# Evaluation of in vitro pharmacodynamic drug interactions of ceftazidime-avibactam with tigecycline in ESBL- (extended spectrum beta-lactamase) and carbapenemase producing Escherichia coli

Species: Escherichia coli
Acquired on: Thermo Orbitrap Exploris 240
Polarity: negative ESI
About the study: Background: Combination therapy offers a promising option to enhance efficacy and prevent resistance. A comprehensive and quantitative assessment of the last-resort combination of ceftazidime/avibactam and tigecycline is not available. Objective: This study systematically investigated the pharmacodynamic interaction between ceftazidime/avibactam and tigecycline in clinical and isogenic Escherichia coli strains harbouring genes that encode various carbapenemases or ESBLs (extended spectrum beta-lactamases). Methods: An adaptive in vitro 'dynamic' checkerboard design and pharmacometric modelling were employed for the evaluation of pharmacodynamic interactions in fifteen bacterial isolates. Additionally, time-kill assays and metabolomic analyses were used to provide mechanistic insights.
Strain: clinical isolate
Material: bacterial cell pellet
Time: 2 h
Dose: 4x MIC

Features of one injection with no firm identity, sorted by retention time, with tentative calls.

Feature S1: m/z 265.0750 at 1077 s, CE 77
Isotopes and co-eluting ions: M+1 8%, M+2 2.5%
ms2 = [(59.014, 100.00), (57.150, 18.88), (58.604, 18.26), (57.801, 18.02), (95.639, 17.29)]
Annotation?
C10H17O6S-; most likely C10H18O6S as [M-H]-. No structure assigned. A better scan would help confirm this.
Fragment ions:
59.014 C2H3O2-

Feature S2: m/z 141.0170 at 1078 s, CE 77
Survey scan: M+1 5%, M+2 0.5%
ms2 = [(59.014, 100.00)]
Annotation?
Tentative composition C4H6NaO4-. This ion alone may not settle the call.
Fragment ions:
59.014 C2H3O2- (loss of C2H3NaO2)

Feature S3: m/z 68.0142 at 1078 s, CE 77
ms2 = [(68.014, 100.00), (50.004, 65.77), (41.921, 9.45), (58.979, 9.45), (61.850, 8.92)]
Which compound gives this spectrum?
C3H2NO-; most likely C3H3NO as [M-H]-. No structure assigned.
Candidates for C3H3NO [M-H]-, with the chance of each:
2-aminocycloprop-2-en-1-one, Nc1cc1=O: 26%
Propiolamide, C#CC(N)=O: 6%
2-hydroxyprop-2-enenitrile, C=C(O)C#N: 3%
not listed: 65%
Fragment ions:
68.014 C3H2NO- precursor
50.004 C3N- (loss of H2O)

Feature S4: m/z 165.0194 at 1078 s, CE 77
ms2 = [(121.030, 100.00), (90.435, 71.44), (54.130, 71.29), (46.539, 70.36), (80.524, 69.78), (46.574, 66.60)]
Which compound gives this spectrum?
Ion formula C8H5O4-; adduct and structure open. A better scan would help confirm this. Some main peaks are unassigned, so the spectrum may be mixed.

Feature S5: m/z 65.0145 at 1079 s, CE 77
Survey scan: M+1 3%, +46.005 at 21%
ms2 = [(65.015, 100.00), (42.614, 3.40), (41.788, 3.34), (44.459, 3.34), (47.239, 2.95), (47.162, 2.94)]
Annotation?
Ion formula C3HN2-; adduct and structure open. A better scan would help confirm this.

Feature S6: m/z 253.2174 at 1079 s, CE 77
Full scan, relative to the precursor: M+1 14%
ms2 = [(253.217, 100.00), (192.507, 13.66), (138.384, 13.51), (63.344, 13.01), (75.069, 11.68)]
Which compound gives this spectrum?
Ion formula C16H29O2-; adduct and structure open. A better scan would help confirm this.

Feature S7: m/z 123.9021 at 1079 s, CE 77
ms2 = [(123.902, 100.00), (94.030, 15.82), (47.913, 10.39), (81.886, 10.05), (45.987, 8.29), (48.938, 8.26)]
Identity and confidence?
Likely inorganic or metal-containing ion.

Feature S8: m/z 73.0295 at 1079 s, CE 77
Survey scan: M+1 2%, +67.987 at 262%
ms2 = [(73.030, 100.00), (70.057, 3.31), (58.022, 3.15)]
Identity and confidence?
Tentative composition C3H5O2-. A better scan would help confirm this.

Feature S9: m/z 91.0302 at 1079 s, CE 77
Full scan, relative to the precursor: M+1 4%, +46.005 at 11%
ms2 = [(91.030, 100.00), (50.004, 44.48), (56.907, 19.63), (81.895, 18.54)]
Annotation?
C5H3N2-; most likely C5H4N2 as [M-H]-. No structure assigned.
Candidates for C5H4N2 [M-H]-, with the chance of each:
Pyrrole-2-carbonitrile, N#Cc1ccc[nH]1: 37%
1H-pyrrole-3-carbonitrile, N#Cc1cc[nH]c1: 6%
not listed: 57%
Fragment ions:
91.030 C5H3N2- precursor
50.004 C3N- (loss of C2H3N)

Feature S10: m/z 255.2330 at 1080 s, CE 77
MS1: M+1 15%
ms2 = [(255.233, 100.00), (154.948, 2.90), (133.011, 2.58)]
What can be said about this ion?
Ion formula C16H31O2-; adduct and structure open. A better scan would help confirm this.

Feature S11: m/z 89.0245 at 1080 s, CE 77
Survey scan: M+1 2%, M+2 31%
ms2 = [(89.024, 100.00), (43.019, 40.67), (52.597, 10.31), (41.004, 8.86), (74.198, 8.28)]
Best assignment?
Ion formula C3H5O3-; adduct and structure open.
Fragment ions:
89.024 C3H5O3- precursor
43.019 C2H3O- (loss of CH2O2)
41.004 C2HO- (loss of CH4O2)

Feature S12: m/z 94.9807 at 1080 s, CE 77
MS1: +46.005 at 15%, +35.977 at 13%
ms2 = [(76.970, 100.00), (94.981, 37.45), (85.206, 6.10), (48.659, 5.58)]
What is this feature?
Ion formula CH3O3S-; adduct and structure open. A better scan would help confirm this.
Candidates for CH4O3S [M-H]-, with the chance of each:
Methanesulfonic acid, CS(=O)(=O)O: 26%
C=S(=O)(O)O: 6%
hydroxymethanesulfinic acid, O=S(O)CO: 3%
not listed: 65%
Fragment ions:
94.981 CH3O3S- precursor
76.970 CHO2S- (loss of H2O)

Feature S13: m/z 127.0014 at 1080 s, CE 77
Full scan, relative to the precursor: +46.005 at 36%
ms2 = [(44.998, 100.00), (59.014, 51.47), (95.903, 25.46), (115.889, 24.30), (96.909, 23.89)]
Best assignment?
Reads as salt cluster ion (C3H4O4Na-). A better scan would help confirm this.

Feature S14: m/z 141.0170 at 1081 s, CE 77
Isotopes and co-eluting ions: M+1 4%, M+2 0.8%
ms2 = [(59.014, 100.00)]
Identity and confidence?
Tentative composition C4H6NaO4-. This ion alone may not settle the call.
Fragment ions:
59.014 C2H3O2- (loss of C2H3NaO2)

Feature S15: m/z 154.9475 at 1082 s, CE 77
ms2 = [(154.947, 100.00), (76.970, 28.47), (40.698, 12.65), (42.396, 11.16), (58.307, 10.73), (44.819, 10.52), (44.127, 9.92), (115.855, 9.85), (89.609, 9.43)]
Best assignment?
Tentative composition C2H3O4S2-. A better scan would help confirm this. The spectrum may be mixed.

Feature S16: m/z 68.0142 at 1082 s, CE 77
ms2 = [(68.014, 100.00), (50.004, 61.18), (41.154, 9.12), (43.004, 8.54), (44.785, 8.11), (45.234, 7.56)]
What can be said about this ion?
C3H2NO-; most likely C3H3NO as [M-H]-. No structure assigned. A better scan would help confirm this.
Fragment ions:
68.014 C3H2NO- precursor
50.004 C3N- (loss of H2O)

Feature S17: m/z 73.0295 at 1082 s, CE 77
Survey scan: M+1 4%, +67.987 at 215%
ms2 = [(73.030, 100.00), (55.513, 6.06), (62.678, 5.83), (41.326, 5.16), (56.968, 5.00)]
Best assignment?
Ion formula C3H5O2-; adduct and structure open. A better scan would help confirm this.

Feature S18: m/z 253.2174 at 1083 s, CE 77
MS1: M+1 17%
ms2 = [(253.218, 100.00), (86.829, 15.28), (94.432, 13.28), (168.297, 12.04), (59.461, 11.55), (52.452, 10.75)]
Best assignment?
Ion formula C16H29O2-; adduct and structure open. A better scan would help confirm this.

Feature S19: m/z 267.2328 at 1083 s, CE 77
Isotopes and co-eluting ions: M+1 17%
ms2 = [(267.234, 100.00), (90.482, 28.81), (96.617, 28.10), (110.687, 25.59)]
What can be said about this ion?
Tentative composition C17H31O2-. A better scan would help confirm this.
